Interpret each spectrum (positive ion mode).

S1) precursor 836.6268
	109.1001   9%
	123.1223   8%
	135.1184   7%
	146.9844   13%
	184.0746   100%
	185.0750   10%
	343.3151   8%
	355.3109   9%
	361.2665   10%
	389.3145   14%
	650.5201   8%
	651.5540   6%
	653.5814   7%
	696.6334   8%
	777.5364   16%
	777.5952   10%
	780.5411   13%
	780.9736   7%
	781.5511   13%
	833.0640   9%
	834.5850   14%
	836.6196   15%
Tentative composition C47H87N3O7P+. Another ion of the same compound would help confirm this. Observed at 660 s.

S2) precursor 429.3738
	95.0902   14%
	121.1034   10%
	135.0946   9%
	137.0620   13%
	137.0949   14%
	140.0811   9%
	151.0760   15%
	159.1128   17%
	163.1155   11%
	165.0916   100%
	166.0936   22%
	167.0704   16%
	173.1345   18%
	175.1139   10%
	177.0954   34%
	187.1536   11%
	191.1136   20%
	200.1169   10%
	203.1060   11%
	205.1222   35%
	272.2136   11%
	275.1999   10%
Composition C29H49O2+; not identified further. A better scan would help confirm this. Observed at 662 s.

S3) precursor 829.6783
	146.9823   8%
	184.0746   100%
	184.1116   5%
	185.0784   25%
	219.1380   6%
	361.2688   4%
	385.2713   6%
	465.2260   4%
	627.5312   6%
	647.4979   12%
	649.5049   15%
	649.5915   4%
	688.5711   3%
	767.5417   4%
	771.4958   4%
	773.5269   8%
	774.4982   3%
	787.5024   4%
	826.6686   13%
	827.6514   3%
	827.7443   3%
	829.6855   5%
Tentative composition C47H94N2O7P+. Observed at 666 s.

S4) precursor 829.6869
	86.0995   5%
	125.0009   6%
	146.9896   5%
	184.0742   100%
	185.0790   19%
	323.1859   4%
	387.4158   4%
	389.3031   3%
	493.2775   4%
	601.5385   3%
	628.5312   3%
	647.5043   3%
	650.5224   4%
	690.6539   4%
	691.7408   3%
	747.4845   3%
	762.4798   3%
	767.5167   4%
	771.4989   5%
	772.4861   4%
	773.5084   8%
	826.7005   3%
Probably PC O-40:2, C48H94NO7P, as [M+H]+. The selected precursor is its M+1 isotope peak. Observed at 671 s.

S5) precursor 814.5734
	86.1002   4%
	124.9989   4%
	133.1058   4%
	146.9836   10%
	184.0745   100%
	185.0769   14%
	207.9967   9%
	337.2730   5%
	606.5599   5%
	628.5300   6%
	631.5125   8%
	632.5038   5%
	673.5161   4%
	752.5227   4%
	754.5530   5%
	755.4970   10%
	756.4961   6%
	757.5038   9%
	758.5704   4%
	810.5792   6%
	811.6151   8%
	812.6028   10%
Tentative composition C48H81NO7P+. Observed at 699 s.

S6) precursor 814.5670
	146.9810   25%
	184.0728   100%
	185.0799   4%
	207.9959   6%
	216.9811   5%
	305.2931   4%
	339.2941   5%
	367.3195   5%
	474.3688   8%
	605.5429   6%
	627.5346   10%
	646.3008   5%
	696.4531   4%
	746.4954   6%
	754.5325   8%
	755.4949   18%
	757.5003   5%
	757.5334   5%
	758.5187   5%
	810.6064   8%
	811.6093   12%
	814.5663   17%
Tentative composition C46H82NNaO7P+. Another ion of the same compound would help confirm this. Observed at 721 s.
Peak assignments: 146.9810 = C2H5NaO4P+; 814.5663 = C46H82NNaO7P+ precursor

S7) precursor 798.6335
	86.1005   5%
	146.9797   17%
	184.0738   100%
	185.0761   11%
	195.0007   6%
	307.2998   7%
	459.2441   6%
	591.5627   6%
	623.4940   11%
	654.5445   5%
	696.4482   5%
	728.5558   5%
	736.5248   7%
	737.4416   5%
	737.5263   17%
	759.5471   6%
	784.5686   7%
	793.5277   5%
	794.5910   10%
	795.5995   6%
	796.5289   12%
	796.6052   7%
C46H89NO7P+; most likely C46H88NO7P as [M+H]+. No structure assigned. Class: Glycerophospholipids. Observed at 723 s.
Peak assignments: 307.2998 = C21H39O+; 654.5445 = C35H77NO7P+

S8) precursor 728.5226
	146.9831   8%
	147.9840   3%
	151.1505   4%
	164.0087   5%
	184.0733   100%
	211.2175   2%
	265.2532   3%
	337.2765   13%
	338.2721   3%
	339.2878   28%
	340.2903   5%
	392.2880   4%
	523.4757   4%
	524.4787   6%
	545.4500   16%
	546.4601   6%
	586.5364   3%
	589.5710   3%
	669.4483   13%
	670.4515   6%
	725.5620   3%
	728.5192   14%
C40H75NO8P+; most likely C40H74NO8P as [M+H]+. No structure assigned. Class: Glycerophospholipids. Observed at 725 s.
Peak assignments: 337.2765 = C24H35N+•; 669.4483 = C37H66O8P+ loss of C3H9N

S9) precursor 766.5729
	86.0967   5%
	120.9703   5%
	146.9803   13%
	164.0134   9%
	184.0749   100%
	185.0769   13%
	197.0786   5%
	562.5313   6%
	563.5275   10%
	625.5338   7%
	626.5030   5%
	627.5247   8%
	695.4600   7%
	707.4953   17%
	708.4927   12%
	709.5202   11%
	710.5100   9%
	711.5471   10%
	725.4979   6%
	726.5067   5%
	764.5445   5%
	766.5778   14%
Composition C44H81NO7P+; not identified further. Observed at 756 s.

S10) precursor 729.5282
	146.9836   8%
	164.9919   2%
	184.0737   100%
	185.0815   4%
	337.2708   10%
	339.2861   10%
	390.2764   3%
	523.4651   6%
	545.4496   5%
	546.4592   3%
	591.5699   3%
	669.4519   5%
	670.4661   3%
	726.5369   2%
A weak lead: PC 32:3, C40H74NO8P, [M+H]+. The selected precursor is its M+1 isotope peak. Observed at 766 s.

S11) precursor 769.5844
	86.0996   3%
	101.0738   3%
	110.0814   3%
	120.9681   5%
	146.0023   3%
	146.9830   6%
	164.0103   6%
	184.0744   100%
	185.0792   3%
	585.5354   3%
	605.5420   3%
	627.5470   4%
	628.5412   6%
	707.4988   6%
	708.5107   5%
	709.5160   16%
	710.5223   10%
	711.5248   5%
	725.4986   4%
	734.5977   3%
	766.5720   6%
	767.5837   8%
Tentative composition C43H82N2O7P+. Another ion of the same compound would help confirm this. Observed at 780 s.
Peak assignments: 120.9681 = C2H2O4P+; 164.0103 = C4H7NO4P+; 628.5412 = C37H75NO4P+; 709.5160 = C41H74O7P+ loss of C2H8N2

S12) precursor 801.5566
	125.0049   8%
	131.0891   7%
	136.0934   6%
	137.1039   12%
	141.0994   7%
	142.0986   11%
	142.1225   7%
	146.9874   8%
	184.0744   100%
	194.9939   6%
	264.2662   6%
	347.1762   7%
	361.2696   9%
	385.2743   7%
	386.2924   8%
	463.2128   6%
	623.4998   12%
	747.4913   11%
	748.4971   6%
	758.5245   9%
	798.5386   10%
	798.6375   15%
No formula scored well. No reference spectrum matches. Observed at 784 s.

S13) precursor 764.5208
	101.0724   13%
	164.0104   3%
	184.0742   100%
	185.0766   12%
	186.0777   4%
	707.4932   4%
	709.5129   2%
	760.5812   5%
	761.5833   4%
Tentative composition C43H75NO8P+. Class: Glycerophospholipids. A better scan would help confirm this. Observed at 788 s.

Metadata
Species: Homo sapiens
Instrument: maXis
Preparation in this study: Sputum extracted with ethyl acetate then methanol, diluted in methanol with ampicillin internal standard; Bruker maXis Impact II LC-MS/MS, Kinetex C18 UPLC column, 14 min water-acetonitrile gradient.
This injection: method: Bruker maXis Impact II, C18 reversed-phase LC-MS/MS; extract: ethyl acetate and methanol; material: sputum; clinical group: cystic fibrosis
Project: Longitudinal CF Sputum Samples
Tags: Cystic Fibrosis
MassIVE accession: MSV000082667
